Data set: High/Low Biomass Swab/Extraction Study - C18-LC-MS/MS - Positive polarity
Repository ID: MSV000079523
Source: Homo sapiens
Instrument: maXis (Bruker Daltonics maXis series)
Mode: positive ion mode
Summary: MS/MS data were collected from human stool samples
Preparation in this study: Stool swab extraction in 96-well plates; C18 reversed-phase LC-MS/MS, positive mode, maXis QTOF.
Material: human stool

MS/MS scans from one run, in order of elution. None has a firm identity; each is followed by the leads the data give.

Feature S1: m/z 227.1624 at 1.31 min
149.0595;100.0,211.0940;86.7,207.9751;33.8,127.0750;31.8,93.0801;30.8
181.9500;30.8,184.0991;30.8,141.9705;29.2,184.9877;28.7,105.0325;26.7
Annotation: Best ion formula, uncertain: C13H23O3+. This scan alone may not settle the call. Some main peaks are unassigned, so the spectrum may be mixed.

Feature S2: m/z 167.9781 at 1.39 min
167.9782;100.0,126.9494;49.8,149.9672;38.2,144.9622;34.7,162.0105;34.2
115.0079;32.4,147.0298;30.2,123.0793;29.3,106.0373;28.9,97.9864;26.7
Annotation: Mass differences fit H2O to 149.9672.

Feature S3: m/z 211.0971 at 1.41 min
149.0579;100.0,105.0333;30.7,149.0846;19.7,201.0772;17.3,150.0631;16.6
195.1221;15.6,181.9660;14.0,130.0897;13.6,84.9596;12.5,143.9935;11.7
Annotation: The ion is C11H15O4+. This scan alone may not settle the call. Some main peaks are unassigned, so the spectrum may be mixed.

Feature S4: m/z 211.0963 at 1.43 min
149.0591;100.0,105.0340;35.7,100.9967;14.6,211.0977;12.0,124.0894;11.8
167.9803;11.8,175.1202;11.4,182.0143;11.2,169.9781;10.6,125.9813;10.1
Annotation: Ion C11H15O4+, likely [M+H]+ of C11H14O4; structure open.
Annotated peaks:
m/z 211.0977 C11H15O4+ (precursor)
m/z 149.0591 C9H9O2+ (loss of C2H6O2)
m/z 105.0340 C7H5O+
Ranked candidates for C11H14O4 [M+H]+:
2-(2-Hydroxyethoxy)ethyl benzoate, O=C(OCCOCCO)c1ccccc1: 38%
other: 62%

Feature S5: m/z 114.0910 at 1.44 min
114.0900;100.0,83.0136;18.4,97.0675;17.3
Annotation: The ion is C6H12NO+. This scan alone may not settle the call.

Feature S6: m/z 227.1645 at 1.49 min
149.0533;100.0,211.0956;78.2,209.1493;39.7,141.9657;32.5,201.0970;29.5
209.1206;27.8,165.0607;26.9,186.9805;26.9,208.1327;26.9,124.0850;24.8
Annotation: The ion is C13H23O3+. This scan alone may not settle the call. Some main peaks are unassigned, so the spectrum may be mixed.

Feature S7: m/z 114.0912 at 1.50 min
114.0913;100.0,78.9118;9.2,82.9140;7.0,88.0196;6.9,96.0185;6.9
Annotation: Best ion formula, uncertain: C6H12NO+.

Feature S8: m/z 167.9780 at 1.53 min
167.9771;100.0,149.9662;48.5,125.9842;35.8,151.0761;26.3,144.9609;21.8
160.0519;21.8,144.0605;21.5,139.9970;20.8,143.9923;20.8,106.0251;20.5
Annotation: Mass differences fit H2O to 149.9662.

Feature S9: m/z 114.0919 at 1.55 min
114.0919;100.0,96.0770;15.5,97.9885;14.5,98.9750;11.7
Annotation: Best ion formula, uncertain: C6H12NO+.

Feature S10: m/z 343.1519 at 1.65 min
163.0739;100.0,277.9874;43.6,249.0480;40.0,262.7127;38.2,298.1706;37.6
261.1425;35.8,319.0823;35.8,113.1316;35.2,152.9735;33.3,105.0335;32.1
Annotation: Best ion formula, uncertain: C20H23O5+. This scan alone may not settle the call. Some main peaks are unassigned, so the spectrum may be mixed.

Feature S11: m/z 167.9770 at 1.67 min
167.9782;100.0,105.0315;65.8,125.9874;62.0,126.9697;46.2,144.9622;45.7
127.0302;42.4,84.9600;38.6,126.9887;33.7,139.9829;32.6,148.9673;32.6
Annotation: Mass differences fit CO to 139.9829.

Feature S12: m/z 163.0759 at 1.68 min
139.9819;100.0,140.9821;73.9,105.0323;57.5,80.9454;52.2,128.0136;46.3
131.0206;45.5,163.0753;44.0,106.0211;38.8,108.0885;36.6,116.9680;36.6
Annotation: Best ion formula, uncertain: C10H11O2+. This scan alone may not settle the call. Some main peaks are unassigned, so the spectrum may be mixed.

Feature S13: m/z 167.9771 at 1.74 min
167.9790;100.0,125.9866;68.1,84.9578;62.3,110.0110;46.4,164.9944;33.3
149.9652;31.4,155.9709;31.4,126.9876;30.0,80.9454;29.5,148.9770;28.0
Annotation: No confident match or formula.

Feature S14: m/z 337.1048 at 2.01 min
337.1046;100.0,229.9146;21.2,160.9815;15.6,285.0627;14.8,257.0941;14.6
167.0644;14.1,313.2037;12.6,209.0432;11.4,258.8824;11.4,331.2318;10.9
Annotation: Best ion formula, uncertain: C18H18NaO5+. Another ion of the same compound would help confirm this.

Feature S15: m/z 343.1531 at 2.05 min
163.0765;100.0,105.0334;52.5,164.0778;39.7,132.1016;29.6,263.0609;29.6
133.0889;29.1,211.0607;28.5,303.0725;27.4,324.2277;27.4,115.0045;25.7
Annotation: Tentatively Di(propylene glycol) dibenzoate, CC(COCC(C)OC(=O)c1ccccc1)OC(=O)c1ccccc1 (C20H22O5, [M+H]+). Some main peaks are unassigned, so the spectrum may be mixed.

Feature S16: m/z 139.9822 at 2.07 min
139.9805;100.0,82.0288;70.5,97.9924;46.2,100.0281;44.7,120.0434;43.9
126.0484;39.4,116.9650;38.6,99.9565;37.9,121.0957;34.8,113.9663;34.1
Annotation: No annotation.

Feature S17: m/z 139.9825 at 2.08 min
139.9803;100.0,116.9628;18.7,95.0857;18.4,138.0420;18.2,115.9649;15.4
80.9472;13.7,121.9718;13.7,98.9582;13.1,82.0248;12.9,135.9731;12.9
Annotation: Mass differences fit H2O to 121.9718.

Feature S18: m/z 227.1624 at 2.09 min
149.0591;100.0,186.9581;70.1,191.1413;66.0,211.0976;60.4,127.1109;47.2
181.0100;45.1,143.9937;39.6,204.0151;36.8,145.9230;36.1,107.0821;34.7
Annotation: Mass differences fit 2 H2O to 191.1413.

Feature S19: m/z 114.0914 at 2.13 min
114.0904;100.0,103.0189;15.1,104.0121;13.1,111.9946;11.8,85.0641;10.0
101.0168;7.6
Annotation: Best ion formula, uncertain: C6H12NO+.

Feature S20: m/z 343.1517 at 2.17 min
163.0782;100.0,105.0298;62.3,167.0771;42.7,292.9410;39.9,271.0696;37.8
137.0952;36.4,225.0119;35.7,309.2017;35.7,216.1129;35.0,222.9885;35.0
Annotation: Best ion formula, uncertain: C20H23O5+. This scan alone may not settle the call. Some main peaks are unassigned, so the spectrum may be mixed.

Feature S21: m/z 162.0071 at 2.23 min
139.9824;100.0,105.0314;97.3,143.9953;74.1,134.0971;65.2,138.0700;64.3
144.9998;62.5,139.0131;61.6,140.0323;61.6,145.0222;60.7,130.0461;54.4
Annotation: Mass differences fit H2O to 143.9953.

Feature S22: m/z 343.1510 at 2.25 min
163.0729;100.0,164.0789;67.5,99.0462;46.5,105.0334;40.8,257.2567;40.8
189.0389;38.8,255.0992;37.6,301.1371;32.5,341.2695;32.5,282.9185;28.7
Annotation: Best ion formula, uncertain: C20H23O5+. This scan alone may not settle the call. Some main peaks are unassigned, so the spectrum may be mixed.

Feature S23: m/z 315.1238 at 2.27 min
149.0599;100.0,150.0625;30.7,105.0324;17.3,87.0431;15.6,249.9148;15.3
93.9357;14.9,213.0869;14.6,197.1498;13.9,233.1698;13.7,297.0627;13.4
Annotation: [M+H]+ of C18H18O5; a weak lead is Diethylene glycol dibenzoate, O=C(OCCOCCOC(=O)c1ccccc1)c1ccccc1 or something close to it. Some main peaks are unassigned, so the spectrum may be mixed.

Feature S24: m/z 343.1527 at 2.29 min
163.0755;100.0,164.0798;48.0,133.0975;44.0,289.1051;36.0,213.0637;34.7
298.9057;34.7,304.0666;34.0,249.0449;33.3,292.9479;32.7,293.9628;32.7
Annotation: Best ion formula, uncertain: C20H23O5+. This scan alone may not settle the call. Some main peaks are unassigned, so the spectrum may be mixed.

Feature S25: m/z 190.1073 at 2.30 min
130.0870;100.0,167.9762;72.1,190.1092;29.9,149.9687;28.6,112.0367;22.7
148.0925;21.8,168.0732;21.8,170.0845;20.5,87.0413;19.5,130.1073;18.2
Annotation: Best ion formula, uncertain: C8H16NO4+. Some main peaks are unassigned, so the spectrum may be mixed.

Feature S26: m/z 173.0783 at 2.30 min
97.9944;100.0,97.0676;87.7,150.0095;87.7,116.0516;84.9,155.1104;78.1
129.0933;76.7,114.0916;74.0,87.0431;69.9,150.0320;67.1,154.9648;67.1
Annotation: Possibly a dimer of the ion at 87.0431. Small ions: 87.0431 C4H7O2+.

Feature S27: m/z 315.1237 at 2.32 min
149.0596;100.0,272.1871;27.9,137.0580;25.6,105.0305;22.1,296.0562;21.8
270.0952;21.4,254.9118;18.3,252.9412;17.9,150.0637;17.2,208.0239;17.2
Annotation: [M+H]+ of C18H18O5; a weak lead is Diethylene glycol dibenzoate, O=C(OCCOCCOC(=O)c1ccccc1)c1ccccc1 or something close to it. Some main peaks are unassigned, so the spectrum may be mixed.

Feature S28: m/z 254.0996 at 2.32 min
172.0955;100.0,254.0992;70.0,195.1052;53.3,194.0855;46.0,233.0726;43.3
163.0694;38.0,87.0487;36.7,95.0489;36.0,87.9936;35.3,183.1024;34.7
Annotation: Best ion formula, uncertain: C10H17NNaO5+. Another ion of the same compound would help confirm this. Some main peaks are unassigned, so the spectrum may be mixed.

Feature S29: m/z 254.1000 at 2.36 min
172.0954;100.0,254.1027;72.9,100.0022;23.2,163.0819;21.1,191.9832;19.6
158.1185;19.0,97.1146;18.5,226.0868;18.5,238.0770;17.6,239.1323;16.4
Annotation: Best ion formula, uncertain: C10H17NNaO5+. Another ion of the same compound would help confirm this.

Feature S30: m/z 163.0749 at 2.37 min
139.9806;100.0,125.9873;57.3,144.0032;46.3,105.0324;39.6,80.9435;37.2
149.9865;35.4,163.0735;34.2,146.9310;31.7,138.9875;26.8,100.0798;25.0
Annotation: Best ion formula, uncertain: C10H11O2+. This scan alone may not settle the call. Some main peaks are unassigned, so the spectrum may be mixed.
